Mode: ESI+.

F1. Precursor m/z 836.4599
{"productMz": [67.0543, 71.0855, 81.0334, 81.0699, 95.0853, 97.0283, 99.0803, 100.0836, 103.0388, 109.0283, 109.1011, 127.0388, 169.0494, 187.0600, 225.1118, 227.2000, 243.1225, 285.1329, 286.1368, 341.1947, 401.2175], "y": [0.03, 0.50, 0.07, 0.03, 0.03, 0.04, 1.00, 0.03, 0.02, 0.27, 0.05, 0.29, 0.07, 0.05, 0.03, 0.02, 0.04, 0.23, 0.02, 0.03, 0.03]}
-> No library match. Formula: undetermined. Small ions: 127.0388 C6H7O3+, 99.0803 C6H11O+, 71.0855 C5H11+. tR 9.8 min.

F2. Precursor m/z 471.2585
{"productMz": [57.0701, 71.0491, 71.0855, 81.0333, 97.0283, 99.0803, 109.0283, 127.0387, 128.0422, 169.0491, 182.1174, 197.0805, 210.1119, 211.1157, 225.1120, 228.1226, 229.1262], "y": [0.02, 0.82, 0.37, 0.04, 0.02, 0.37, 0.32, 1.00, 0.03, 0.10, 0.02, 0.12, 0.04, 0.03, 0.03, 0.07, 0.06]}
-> Best ion formula, uncertain: C24H39O9+. (p = 0.84). tR 9.2 min.

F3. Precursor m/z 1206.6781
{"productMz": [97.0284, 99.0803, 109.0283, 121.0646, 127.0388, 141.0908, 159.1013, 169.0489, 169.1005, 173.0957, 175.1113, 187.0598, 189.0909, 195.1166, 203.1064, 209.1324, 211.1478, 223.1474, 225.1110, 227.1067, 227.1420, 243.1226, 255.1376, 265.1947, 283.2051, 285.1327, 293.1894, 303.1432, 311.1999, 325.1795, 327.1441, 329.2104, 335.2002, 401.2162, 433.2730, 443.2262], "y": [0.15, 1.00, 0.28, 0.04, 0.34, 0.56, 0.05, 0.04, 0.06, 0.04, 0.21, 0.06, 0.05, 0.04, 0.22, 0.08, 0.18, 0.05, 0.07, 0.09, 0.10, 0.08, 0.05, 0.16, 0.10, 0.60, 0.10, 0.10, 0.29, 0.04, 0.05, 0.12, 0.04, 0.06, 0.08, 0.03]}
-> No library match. Formula: undetermined. Small ions: 141.0908 C8H13O2+, 127.0388 C6H7O3+, 99.0803 C6H11O+. tR 9.9 min.

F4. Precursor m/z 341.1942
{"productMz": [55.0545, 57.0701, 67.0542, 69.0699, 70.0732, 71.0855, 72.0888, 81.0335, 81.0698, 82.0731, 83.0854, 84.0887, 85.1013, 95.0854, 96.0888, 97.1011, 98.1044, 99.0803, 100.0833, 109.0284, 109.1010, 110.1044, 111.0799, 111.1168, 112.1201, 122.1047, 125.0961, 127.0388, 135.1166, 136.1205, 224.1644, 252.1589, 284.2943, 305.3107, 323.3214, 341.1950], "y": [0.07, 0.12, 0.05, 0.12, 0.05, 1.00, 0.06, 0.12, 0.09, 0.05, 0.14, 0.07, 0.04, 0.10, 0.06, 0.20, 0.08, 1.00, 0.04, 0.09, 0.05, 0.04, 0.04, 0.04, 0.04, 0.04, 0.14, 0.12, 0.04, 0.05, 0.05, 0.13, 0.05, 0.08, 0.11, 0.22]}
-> Best ion formula, uncertain: C16H30NaO6+. This spectrum alone may not be enough to confirm it. (p = 0.51). tR 9.4 min.

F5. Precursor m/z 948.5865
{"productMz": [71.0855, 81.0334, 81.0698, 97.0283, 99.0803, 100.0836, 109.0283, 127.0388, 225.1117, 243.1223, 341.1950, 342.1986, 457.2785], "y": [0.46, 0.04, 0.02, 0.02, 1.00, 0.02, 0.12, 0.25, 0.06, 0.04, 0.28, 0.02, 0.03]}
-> Peaks explained: 99.0803 C6H11O+, 71.0855 C5H11+. Likely formula C48H82O17 ([M+NH4]+, ion C48H86NO17+). (p = 0.87). tR 9.8 min.

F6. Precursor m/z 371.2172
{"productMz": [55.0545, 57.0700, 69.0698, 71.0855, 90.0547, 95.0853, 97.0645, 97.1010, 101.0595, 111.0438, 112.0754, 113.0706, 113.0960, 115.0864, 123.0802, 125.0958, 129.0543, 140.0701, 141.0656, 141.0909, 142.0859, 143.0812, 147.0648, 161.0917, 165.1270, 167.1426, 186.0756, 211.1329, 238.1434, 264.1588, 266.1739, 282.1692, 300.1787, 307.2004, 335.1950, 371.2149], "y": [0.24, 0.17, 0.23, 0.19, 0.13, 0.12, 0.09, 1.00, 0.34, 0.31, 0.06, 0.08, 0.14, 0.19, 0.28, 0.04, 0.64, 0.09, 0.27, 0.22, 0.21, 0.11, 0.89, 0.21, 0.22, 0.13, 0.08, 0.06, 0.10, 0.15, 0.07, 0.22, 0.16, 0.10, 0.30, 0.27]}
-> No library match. Tentative formulas, best first: C18H31N2O6+ 0.70. The first would be C18H30N2O6 as [M+H]+. Neutral losses: CH2O2 + H2O to 307.2004. Small ions: 147.0648 C6H11O4+, 129.0543 C6H9O3+, 97.1010 C7H13+. tR 10.0 min.

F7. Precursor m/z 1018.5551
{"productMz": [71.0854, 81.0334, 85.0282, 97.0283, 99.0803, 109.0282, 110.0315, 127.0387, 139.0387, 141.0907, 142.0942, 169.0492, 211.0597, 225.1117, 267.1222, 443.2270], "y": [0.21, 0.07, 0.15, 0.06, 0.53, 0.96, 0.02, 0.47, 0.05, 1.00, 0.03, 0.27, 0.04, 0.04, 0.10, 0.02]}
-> Main product ions: 141.0907 C8H13O2+, 109.0282 C6H5O2+. Likely formula C50H80O20 ([M+NH4]+, ion C50H84NO20+). (p = 0.83). tR 9.4 min.

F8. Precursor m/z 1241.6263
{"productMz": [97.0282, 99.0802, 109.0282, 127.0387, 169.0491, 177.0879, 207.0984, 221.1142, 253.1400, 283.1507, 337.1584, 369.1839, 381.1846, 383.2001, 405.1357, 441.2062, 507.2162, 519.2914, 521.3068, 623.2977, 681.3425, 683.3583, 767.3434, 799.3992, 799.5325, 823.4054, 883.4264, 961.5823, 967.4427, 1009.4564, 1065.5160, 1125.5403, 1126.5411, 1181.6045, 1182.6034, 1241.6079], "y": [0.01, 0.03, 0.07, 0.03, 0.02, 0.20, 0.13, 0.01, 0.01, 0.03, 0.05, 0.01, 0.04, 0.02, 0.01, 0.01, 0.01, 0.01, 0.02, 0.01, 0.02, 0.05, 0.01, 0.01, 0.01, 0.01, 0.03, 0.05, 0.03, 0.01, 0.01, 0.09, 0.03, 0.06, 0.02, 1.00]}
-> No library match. Formula: undetermined. Neutral losses: C2H4O2 to 1181.6045. Small ions: 127.0387 C6H7O3+, 109.0282 C6H5O2+, 99.0802 C6H11O+. tR 9.2 min.

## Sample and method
Source: Alternaria
Mass spectrometer: Q Exactive
Time: 3 weeks
Extract: ethyl acetate
Material: fungal culture extract
Method: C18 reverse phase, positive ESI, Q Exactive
Title: Chemical and Genetic Fungal Diversity
Keywords: LCMS, ALTERNARIA
